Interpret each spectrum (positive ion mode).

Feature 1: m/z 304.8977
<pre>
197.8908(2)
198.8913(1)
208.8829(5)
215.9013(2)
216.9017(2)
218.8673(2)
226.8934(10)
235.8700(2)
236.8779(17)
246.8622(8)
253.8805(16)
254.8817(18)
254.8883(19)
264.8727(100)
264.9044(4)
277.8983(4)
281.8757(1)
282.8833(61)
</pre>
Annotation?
Reads as inorganic or metal-containing ion. (p = 0.65). Retention time: 34.1 min.

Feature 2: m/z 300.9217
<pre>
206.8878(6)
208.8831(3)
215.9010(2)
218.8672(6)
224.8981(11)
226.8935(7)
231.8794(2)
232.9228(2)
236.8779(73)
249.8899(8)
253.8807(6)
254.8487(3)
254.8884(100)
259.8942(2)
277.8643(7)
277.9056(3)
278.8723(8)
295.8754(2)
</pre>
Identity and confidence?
Reads as inorganic or metal-containing ion. (p = 0.80). Retention time: 34.1 min.

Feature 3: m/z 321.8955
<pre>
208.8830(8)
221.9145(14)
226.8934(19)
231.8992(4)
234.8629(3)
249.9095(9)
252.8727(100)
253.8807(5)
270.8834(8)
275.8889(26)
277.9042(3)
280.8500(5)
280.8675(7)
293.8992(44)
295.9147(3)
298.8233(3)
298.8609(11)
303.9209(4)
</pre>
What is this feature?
Reads as inorganic or metal-containing ion. (p = 0.80). Retention time: 34.1 min.

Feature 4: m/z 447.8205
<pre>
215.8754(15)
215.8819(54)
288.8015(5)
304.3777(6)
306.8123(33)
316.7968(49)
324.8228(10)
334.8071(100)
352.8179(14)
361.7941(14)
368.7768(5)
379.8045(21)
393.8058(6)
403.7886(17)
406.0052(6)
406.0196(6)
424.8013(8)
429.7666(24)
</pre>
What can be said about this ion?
Reads as inorganic or metal-containing ion. (p = 0.80). Retention time: 34.1 min.

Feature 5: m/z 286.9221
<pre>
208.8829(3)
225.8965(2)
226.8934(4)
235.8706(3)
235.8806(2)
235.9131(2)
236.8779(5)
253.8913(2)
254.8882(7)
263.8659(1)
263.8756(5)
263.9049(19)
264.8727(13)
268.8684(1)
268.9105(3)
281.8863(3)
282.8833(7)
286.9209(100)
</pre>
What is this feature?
Reads as inorganic or metal-containing ion. (p = 0.65). Retention time: 34.2 min.

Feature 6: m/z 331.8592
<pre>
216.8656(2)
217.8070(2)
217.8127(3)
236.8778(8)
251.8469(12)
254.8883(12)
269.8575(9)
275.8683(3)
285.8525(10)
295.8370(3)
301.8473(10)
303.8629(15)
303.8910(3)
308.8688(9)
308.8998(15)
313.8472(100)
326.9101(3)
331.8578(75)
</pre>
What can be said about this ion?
Reads as inorganic or metal-containing ion. (p = 0.80). Retention time: 34.2 min.

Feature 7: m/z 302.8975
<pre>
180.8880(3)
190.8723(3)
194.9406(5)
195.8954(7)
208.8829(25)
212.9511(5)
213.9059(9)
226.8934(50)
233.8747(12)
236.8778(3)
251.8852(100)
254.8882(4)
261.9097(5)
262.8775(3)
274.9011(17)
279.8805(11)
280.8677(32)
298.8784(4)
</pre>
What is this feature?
Reads as inorganic or metal-containing ion. (p = 0.80). Retention time: 34.2 min.

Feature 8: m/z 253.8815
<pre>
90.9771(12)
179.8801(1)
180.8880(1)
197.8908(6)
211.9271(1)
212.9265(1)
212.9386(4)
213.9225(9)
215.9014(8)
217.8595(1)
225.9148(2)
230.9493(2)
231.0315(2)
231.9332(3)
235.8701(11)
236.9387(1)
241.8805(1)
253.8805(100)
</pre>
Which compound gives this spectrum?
Reads as inorganic or metal-containing ion. (p = 0.80). Retention time: 34.2 min.

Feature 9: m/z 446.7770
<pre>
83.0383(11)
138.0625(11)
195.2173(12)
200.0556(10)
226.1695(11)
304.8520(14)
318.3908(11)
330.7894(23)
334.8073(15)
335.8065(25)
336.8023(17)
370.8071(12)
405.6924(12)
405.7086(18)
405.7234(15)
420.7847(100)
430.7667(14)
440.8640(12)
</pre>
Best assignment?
Reads as inorganic or metal-containing ion. (p = 0.65). Retention time: 34.3 min.

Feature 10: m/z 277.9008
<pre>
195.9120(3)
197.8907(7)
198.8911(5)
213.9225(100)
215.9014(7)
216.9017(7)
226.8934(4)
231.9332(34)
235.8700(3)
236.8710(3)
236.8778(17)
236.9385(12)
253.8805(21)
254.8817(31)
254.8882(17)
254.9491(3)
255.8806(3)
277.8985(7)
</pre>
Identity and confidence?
Reads as inorganic or metal-containing ion. (p = 0.65). Retention time: 34.3 min.

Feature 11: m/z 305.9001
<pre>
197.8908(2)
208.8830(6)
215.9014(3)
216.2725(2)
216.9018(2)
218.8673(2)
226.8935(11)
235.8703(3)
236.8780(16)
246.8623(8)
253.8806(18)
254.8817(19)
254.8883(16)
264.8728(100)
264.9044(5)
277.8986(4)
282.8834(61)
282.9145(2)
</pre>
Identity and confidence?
Reads as inorganic or metal-containing ion. (p = 0.80). Retention time: 34.3 min.

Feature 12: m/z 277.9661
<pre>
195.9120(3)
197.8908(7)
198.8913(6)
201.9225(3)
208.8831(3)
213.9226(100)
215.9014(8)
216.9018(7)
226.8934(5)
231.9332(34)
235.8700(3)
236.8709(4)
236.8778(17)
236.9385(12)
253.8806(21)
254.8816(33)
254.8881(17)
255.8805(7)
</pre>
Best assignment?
Reads as inorganic or metal-containing ion. (p = 0.80). Retention time: 34.3 min.

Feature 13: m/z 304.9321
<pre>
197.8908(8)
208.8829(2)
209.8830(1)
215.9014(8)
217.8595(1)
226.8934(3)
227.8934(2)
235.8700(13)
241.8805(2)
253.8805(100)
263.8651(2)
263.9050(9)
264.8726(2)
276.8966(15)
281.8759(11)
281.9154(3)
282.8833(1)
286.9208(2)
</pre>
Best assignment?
Reads as inorganic or metal-containing ion. (p = 0.80). Retention time: 34.3 min.

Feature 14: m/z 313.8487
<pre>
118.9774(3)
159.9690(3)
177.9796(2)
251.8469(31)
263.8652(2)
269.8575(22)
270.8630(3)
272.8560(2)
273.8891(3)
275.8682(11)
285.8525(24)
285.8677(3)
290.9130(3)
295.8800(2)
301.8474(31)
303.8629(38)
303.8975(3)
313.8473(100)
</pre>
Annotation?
Reads as inorganic or metal-containing ion. (p = 0.80). Retention time: 34.3 min.

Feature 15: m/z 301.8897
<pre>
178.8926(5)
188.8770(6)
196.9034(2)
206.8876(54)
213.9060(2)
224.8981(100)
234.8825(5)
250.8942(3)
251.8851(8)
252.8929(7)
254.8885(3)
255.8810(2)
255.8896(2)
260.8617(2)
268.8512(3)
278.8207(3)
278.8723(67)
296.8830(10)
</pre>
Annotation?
Reads as inorganic or metal-containing ion. (p = 0.80). Retention time: 34.4 min.

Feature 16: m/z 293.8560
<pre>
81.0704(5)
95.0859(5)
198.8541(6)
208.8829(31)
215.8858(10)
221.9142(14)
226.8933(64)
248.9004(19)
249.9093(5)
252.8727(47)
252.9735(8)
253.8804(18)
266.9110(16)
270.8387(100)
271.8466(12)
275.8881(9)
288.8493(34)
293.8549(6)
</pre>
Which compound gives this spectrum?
Reads as inorganic or metal-containing ion. (p = 0.80). Retention time: 34.5 min.

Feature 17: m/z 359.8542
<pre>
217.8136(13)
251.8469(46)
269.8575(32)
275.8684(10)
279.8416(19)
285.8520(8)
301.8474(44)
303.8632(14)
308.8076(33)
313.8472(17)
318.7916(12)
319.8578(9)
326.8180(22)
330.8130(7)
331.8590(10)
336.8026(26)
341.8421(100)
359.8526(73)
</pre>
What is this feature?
Reads as inorganic or metal-containing ion. (p = 0.65). Retention time: 34.5 min.

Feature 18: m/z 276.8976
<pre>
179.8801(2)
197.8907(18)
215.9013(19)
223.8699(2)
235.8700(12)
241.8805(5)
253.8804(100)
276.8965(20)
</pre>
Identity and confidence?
Reads as inorganic or metal-containing ion. (p = 0.80). Retention time: 34.5 min.

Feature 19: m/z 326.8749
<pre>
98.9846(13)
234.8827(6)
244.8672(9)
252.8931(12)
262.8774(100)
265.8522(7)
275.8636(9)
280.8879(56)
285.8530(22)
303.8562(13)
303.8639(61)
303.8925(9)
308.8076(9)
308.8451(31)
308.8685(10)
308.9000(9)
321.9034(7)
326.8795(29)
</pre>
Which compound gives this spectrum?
Reads as inorganic or metal-containing ion. (p = 0.80). Retention time: 34.5 min.

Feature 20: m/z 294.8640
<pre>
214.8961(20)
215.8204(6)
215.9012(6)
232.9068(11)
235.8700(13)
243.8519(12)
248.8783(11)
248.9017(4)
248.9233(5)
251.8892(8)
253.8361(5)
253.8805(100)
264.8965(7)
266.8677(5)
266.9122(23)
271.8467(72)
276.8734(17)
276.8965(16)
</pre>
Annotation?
Reads as inorganic or metal-containing ion. (p = 0.80). Retention time: 34.5 min.

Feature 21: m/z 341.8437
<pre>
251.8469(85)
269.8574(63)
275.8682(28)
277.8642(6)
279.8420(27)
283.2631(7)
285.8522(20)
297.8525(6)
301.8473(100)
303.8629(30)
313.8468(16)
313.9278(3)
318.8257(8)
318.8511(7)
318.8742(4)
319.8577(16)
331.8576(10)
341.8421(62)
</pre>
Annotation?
Reads as inorganic or metal-containing ion. (p = 0.80). Retention time: 34.5 min.

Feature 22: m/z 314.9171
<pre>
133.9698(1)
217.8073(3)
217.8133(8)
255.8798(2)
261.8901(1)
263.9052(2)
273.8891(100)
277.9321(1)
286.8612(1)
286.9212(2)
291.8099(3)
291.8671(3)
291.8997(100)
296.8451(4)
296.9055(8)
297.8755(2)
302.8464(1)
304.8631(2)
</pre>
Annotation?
Reads as inorganic or metal-containing ion. (p = 0.80). Retention time: 34.5 min.

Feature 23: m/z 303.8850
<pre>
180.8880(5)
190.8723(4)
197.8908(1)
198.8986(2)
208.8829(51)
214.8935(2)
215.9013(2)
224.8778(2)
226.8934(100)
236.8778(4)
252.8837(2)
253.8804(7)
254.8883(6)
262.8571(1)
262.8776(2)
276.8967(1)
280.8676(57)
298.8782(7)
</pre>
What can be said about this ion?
Reads as inorganic or metal-containing ion. (p = 0.80). Retention time: 34.5 min.

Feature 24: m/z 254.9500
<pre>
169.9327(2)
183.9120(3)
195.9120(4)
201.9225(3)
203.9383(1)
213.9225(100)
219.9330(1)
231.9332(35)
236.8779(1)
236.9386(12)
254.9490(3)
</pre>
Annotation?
Reads as inorganic or metal-containing ion. (p = 0.80). Retention time: 34.5 min.

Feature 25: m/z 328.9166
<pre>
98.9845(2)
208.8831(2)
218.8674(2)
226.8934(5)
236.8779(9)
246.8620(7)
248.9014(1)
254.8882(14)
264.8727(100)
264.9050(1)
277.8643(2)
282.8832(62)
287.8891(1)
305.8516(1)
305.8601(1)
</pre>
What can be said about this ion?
Reads as inorganic or metal-containing ion. (p = 0.80). Retention time: 34.5 min.

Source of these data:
Source: Euploea core
Acquired on: Q Exactive
Study design: Untargeted metabolomics of a gut segment (midgut, MG1) from the butterfly Euploea core.
Study: Euploeacore ECMG1gutsegment untargeted mzxml
